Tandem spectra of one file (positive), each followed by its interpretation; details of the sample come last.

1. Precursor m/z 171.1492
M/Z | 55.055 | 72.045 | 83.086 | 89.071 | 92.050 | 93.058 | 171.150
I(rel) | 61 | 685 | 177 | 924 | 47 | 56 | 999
label | C4H7+ | C3H6NO+ | C6H11+ | C3H9N2O+ | C6H6N+ | - | precursor
Result: C9H19N2O+; most likely C9H18N2O as [M+H]+. No structure assigned. Confidence 0.90. tR 9.3 min.
Ranked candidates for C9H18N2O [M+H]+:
3-Cyclohexyl-1,1-dimethylurea, CN(C)C(=O)NC1CCCCC1 28%
not listed 72%

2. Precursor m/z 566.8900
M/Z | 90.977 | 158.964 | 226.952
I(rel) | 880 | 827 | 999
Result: Reads as inorganic or metal-containing ion. Confidence 0.80. tR 11.8 min.

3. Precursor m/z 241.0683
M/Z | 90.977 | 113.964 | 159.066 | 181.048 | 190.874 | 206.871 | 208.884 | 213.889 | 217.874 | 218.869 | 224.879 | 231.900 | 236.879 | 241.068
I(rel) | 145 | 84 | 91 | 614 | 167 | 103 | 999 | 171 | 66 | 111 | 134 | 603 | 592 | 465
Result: Composition C9H14NaO6+; not identified further. Some main peaks are unassigned, so the spectrum may be mixed. tR 9.0 min.

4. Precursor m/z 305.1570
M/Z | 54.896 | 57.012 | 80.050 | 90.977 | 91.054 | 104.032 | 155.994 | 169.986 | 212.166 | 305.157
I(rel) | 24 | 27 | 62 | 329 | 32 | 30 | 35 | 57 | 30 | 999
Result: Small ions: 91.054 C7H7+, 80.050 C5H6N+. No confident formula. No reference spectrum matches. tR 11.7 min.

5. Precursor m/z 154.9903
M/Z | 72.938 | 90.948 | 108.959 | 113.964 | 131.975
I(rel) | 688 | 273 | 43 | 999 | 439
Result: Reads as inorganic or metal-containing ion. Confidence 0.80. tR 9.0 min.

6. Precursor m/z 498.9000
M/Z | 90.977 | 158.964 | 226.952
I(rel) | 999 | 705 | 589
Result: Likely salt cluster ion: C7H3O10F6Na6+. Confidence 0.96. tR 11.8 min.

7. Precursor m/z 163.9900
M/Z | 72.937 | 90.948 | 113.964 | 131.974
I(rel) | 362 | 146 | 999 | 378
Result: Reads as inorganic or metal-containing ion. Confidence 0.80. tR 9.2 min.

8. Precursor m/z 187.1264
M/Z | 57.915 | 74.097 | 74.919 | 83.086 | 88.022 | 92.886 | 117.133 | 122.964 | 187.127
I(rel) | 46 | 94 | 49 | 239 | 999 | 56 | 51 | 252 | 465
label | - | C4H12N+ | - | C6H11+ | C3H6NS+ | - | - | - | precursor
Result: [M+H]+ of C9H18N2S; best candidate, uncertain: 3-cyclohexyl-1,1-dimethylthiourea, CN(C)C(=S)NC1CCCCC1. Confidence 0.62. tR 9.1 min.
Ranked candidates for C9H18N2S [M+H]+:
3-cyclohexyl-1,1-dimethylthiourea, CN(C)C(=S)NC1CCCCC1 62%
not listed 38%

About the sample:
Species: Mus musculus
Mass spectrometer: Q Exactive
Run details: material: ileum; extract: methanol-water (1:1); method: reverse phase C18, positive ESI, Q Exactive
Dataset: ABX 3D Mouse Plates 1-16
Tags: 3DMouse
